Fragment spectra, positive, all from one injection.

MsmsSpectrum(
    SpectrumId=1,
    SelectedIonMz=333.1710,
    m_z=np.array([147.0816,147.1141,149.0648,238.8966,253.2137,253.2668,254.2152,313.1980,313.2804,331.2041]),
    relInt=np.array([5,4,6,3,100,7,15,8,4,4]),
    assignment=["C10H11O+ (loss of C4H19NaO4S)","","C6H13O2S+ (loss of C8H17NaO3)","","C14H30NaO2+ (loss of SO3)","","","","",""]
)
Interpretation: [M+Na]+ of C14H30O5S; a weak lead is C12-ae1s (tentative), CCCCCCCCCCCCOCCOS(=O)(=O)O or something close to it. Class: Organic sulfuric acids and derivatives. tR 347 s.
Candidates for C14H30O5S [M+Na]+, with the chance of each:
- C12-ae1s (tentative), CCCCCCCCCCCCOCCOS(=O)(=O)O, p=60%
- 2-hydroxytetradecyl hydrogen sulfate, CCCCCCCCCCCCC(O)COS(=O)(=O)O, p=6%
- something else, p=34%

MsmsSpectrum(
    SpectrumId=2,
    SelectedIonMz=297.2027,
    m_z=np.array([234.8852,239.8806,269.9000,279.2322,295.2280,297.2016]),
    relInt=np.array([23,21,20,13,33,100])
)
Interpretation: Ion formula C15H30NaO4+; adduct and structure open. This ion alone may not settle the call. tR 350 s.

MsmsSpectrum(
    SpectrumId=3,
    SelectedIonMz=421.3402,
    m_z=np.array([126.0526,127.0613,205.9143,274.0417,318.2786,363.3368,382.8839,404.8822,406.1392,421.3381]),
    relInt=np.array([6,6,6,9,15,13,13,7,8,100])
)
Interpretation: Ion formula C23H46N2NaO3+; adduct and structure open. This ion alone may not settle the call. tR 350 s.

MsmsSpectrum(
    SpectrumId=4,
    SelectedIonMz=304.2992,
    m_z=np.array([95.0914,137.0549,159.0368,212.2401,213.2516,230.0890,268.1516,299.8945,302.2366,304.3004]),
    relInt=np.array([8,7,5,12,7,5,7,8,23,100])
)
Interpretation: Ion formula C21H38N+; adduct and structure open. A better scan would help confirm this. tR 351 s.

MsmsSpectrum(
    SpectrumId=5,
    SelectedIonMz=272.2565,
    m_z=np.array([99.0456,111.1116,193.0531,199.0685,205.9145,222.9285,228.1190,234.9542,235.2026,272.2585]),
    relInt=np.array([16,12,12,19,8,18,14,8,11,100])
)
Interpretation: Ion formula probably C16H34NO2+. A better scan would help confirm this. tR 352 s.

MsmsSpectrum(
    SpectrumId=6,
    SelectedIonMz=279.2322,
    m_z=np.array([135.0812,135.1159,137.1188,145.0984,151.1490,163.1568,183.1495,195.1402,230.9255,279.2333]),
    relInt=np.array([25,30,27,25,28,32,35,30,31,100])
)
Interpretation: Ion formula C18H31O2+; adduct and structure open. A better scan would help confirm this. Some main peaks are unassigned, so the spectrum may be mixed. tR 352 s.

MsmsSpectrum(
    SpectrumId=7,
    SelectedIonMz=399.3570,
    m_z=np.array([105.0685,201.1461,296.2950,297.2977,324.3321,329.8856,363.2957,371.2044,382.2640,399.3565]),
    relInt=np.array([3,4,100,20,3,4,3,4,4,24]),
    assignment=["","","C19H38NO+ (loss of C4H9NO2)","","","","","","","C23H47N2O3+ precursor"]
)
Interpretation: Ion formula probably C23H47N2O3+. tR 354 s.
Candidates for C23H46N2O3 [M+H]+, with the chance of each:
- pendecamaine, CCCCCCCCCCCCCCCC(=O)NCCC[N+](C)(C)CC(=O)[O-], p=47%
- something else, p=53%

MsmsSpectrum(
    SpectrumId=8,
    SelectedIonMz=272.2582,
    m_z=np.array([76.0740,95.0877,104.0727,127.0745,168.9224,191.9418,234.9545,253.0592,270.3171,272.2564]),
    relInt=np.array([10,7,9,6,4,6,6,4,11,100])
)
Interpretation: Ion formula probably C16H34NO2+. tR 354 s.

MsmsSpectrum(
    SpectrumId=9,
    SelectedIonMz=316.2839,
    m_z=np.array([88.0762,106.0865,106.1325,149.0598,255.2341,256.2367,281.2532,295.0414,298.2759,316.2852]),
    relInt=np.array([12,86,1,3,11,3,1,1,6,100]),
    assignment=["C4H10NO+","C4H12NO2+","","","C16H31O2+ (loss of C2H7NO)","","","","C18H36NO2+ (loss of H2O)","C18H38NO3+ precursor"]
)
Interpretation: Likely N,N-bis(2-hydroxyethyl)tetradecanamide, CCCCCCCCCCCCCC(=O)N(CCO)CCO or a close isomer (C18H37NO3, [M+H]+). tR 358 s.
Candidates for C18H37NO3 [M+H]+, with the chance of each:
- N,N-bis(2-hydroxyethyl)tetradecanamide, CCCCCCCCCCCCCC(=O)N(CCO)CCO, p=72%
- something else, p=28%

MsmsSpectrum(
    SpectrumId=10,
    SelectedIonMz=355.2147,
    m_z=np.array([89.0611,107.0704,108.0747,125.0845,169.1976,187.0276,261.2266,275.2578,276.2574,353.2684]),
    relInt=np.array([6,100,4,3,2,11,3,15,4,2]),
    assignment=["C4H9O2+","C4H11O3+","","","","C4H11O6S+ (loss of C12H24)","","C16H35O3+ (loss of SO3)","",""]
)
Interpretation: Likely 2-(2-dodecoxyethoxy)ethyl hydrogen sulfate, CCCCCCCCCCCCOCCOCCOS(=O)(=O)O or a close isomer (C16H34O6S, [M+H]+). Class: Organic sulfuric acids and derivatives. tR 359 s.
Candidates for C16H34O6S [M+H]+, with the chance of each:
- 2-(2-dodecoxyethoxy)ethyl hydrogen sulfate, CCCCCCCCCCCCOCCOCCOS(=O)(=O)O, p=75%
- something else, p=25%

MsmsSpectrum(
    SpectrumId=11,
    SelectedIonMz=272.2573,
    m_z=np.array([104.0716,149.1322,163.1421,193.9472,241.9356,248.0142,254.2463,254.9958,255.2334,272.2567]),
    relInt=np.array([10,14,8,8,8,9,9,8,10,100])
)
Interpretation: Ion formula C16H34NO2+; adduct and structure open. tR 362 s.

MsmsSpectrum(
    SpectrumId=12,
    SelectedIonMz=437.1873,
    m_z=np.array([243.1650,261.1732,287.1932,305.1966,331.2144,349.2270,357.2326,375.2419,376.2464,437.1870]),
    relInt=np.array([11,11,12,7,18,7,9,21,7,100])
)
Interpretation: Mass differences fit SO3 to 357.2326. tR 364 s.

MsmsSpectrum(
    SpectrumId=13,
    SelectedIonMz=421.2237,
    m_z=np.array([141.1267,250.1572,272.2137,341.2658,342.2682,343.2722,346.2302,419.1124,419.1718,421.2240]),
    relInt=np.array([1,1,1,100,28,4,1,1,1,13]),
    assignment=["","","","C18H38NaO4+ (loss of SO3)","","","","","","C18H38NaO7S+ precursor"]
)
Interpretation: Likely 2-[2-(2-dodecoxyethoxy)ethoxy]ethyl hydrogen sulfate, CCCCCCCCCCCCOCCOCCOCCOS(=O)(=O)O or a close isomer (C18H38O7S, [M+Na]+). tR 364 s.
Candidates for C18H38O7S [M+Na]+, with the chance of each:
- 2-[2-(2-dodecoxyethoxy)ethoxy]ethyl hydrogen sulfate, CCCCCCCCCCCCOCCOCCOCCOS(=O)(=O)O, p=72%
- something else, p=28%

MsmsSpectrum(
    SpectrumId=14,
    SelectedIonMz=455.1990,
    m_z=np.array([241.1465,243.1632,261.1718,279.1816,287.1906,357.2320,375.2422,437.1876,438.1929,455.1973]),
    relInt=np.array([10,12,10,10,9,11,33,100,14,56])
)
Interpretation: Mass differences fit H2O to 437.1876, SO3 to 375.2422. Candidate ion formulas, none certain: C25H31N2O4S+ (score 0.11, explains 89%). tR 364 s.

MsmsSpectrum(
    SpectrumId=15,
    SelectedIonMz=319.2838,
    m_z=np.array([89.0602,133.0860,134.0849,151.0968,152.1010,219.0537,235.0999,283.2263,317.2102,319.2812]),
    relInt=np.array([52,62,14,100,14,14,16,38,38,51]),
    assignment=["","","","C6H15O4+ (loss of C12H24)","","","","","","C18H39O4+ precursor"]
)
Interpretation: Likely formula C18H38O4 ([M+H]+, ion C18H39O4+). tR 365 s.
Candidates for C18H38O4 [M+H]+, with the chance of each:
- Triethylene Glycol Monododecyl Ether, CCCCCCCCCCCCOCCOCCOCCO, p=30%
- something else, p=70%

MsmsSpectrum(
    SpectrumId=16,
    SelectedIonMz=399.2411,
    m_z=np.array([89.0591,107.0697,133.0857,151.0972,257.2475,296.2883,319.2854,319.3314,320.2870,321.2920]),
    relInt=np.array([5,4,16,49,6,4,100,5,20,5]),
    assignment=["C4H9O2+","","C6H13O3+","C6H15O4+","C16H33O2+ (loss of C2H6O5S)","","C18H39O4+ (loss of SO3)","","",""]
)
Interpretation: [M+H]+ of C18H38O7S; a weak lead is 2-[2-(2-dodecoxyethoxy)ethoxy]ethyl hydrogen sulfate, CCCCCCCCCCCCOCCOCCOCCOS(=O)(=O)O or something close to it. Class: Organic sulfuric acids and derivatives. tR 367 s.
Candidates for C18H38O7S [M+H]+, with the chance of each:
- 2-[2-(2-dodecoxyethoxy)ethoxy]ethyl hydrogen sulfate, CCCCCCCCCCCCOCCOCCOCCOS(=O)(=O)O, p=55%
- something else, p=45%

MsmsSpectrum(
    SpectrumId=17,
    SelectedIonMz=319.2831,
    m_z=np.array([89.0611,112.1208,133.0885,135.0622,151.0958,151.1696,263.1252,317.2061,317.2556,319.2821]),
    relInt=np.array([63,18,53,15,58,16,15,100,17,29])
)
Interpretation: Ion formula probably C18H39O4+. Some main peaks are unassigned, so the spectrum may be mixed. tR 367 s.

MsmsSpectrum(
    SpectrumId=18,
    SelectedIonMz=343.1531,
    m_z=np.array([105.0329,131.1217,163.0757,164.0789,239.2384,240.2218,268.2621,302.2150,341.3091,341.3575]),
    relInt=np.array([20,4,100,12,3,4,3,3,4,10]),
    assignment=["C7H5O+","","C10H11O2+ (loss of C10H12O3)","","","","","","",""]
)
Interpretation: Likely Di(propylene glycol) dibenzoate, CC(COCC(C)OC(=O)c1ccccc1)OC(=O)c1ccccc1 or a close isomer (C20H22O5, [M+H]+). A better scan would help confirm this. tR 367 s.
Candidates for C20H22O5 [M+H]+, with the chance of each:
- Di(propylene glycol) dibenzoate, CC(COCC(C)OC(=O)c1ccccc1)OC(=O)c1ccccc1, p=47%
- 3-(3-benzoyloxypropoxy)propyl benzoate, O=C(OCCCOCCCOC(=O)c1ccccc1)c1ccccc1, p=8%
- 2-(2-benzoyloxypropoxy)propyl benzoate, CC(COC(=O)c1ccccc1)OCC(C)OC(=O)c1ccccc1, p=7%
- something else, p=38%

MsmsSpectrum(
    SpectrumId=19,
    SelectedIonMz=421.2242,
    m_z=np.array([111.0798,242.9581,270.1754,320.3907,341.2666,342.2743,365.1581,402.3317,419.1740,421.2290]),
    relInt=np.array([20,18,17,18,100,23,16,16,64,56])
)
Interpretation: Mass differences fit C4H8 to 365.1581, SO3 to 341.2666. tR 369 s.

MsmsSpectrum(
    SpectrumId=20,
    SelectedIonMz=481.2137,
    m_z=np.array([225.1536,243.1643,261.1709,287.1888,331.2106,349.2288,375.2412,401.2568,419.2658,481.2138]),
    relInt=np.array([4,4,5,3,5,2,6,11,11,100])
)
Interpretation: Mass differences fit SO3 to 401.2568. tR 371 s.

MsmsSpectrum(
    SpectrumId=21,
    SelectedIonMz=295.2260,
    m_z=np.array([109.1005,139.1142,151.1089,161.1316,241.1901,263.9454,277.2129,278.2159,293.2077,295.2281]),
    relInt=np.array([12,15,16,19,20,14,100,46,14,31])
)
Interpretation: Likely formula C18H30O3 ([M+H]+, ion C18H31O3+). tR 373 s.

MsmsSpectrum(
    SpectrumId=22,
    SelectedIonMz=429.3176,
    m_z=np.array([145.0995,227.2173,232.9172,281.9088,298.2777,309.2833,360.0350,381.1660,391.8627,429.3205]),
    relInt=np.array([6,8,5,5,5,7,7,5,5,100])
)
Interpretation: Ion formula probably C22H46NaO6+. This ion alone may not settle the call. tR 376 s.

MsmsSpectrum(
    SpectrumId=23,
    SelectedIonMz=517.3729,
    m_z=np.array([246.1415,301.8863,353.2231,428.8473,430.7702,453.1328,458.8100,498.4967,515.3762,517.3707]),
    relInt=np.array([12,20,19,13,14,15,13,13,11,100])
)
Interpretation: Ion formula probably C26H54NaO8+. This ion alone may not settle the call. Some main peaks are unassigned, so the spectrum may be mixed. tR 380 s.

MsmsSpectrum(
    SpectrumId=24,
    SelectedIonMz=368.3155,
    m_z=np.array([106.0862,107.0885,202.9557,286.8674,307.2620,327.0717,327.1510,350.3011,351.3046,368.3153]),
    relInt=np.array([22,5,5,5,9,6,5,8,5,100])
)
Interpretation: Ion formula probably C22H42NO3+. A better scan would help confirm this. tR 383 s.

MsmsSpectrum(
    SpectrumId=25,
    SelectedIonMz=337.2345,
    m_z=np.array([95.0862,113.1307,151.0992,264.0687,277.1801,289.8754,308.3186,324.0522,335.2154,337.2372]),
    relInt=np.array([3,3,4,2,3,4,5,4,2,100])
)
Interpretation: Ion formula probably C20H33O4+. A better scan would help confirm this. tR 385 s.

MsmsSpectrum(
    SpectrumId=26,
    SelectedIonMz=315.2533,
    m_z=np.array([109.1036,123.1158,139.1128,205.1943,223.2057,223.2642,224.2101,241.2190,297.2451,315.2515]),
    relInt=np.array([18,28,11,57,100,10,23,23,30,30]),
    assignment=["","C9H15+ (loss of C9H20O4)","C9H15O+ (loss of C9H20O3)","C15H25+ (loss of C3H10O4)","C15H27O+ (loss of C3H8O3)","","","C15H29O2+ (loss of C3H6O2)","C18H33O3+ (loss of H2O)","C18H35O4+ precursor"]
)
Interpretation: Likely formula C18H34O4 ([M+H]+, ion C18H35O4+). tR 386 s.

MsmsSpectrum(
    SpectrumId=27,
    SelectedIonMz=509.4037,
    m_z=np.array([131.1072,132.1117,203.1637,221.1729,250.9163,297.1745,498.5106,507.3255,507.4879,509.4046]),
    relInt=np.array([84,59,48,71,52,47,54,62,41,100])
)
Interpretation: Ion formula probably C27H57O8+. A better scan would help confirm this. Some main peaks are unassigned, so the spectrum may be mixed. tR 387 s.

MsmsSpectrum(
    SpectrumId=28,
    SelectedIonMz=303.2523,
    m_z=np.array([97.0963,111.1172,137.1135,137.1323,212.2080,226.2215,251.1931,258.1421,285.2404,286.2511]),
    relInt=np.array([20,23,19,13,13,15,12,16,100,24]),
    assignment=["","C8H15+ (loss of C9H20O4)","","C10H17+ (loss of C7H18O4)","","","","","C17H33O3+ (loss of H2O)",""]
)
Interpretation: Tentatively the lipid MG 14:0 (C17H34O4, [M+H]+). tR 388 s.

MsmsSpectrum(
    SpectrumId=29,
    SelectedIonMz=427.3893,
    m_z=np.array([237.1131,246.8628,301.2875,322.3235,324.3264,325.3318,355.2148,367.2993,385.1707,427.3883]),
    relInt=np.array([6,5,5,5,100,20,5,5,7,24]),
    assignment=["","","","","C21H42NO+ (loss of C4H9NO2)","","","","","C25H51N2O3+ precursor"]
)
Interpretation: [M+H]+ of C25H50N2O3; a weak lead is carboxymethyl-dimethyl-[3-(octadecanoylamino)propyl]azanium, CCCCCCCCCCCCCCCCCC(=O)NCCC[N+](C)(C)CC(=O)[O-] or something close to it. tR 389 s.
Candidates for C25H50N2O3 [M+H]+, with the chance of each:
- carboxymethyl-dimethyl-[3-(octadecanoylamino)propyl]azanium, CCCCCCCCCCCCCCCCCC(=O)NCCC[N+](C)(C)CC(=O)[O-], p=57%
- CC(C)CCCCCCCCCCCCCCC(=O)NCCC[N+](C)(C)CC(=O)[O-], p=4%
- something else, p=39%

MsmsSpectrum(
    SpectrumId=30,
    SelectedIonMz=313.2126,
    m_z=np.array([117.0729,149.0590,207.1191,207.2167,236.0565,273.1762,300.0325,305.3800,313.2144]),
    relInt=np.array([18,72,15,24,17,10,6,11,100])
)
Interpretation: Ion formula probably C16H29N2O4+. tR 390 s.

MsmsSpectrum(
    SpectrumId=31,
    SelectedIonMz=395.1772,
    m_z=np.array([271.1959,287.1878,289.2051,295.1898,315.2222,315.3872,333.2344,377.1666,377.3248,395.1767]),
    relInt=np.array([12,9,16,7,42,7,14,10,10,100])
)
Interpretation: Mass differences fit H2O to 377.1666, SO3 to 315.2222. tR 397 s.

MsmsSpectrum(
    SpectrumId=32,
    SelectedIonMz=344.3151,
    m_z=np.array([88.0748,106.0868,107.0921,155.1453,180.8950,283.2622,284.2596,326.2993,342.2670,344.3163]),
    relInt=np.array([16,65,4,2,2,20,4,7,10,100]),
    assignment=["C4H10NO+","C4H12NO2+","","","","C18H35O2+ (loss of C2H7NO)","C17H34NO2+ (loss of C3H8O)","","","C20H42NO3+ precursor"]
)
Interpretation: Ion formula probably C20H42NO3+. A better scan would help confirm this. tR 399 s.
Candidates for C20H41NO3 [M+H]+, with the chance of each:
- N-[2-(2-hydroxyethoxy)ethyl]hexadecanamide, CCCCCCCCCCCCCCCC(=O)NCCOCCO, p=13%
- something else, p=87%

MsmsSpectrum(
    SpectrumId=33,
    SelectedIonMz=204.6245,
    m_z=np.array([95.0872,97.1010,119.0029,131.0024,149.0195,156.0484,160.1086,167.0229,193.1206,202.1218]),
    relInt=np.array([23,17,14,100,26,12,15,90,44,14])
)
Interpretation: Unassigned. tR 403 s.

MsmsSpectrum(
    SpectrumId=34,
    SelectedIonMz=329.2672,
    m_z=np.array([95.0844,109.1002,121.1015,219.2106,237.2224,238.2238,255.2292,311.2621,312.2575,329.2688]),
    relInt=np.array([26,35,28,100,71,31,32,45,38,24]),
    assignment=["C7H11+","C8H13+","C9H13+","C16H27+ (loss of C3H10O4)","C16H29O+ (loss of C3H8O3)","","C16H31O2+ (loss of C3H6O2)","C19H35O3+ (loss of H2O)","","C19H37O4+ precursor"]
)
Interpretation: Likely formula C19H36O4 ([M+H]+, ion C19H37O4+). tR 404 s.

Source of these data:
Sample origin: Homo sapiens
Acquired on: maXis
Method: C18 reverse phase, ESI positive, maXis
Material: facial skin swab
Extract: ethanol-water 1:1
Clinical group: healthy
Study: Shiseido skin samples
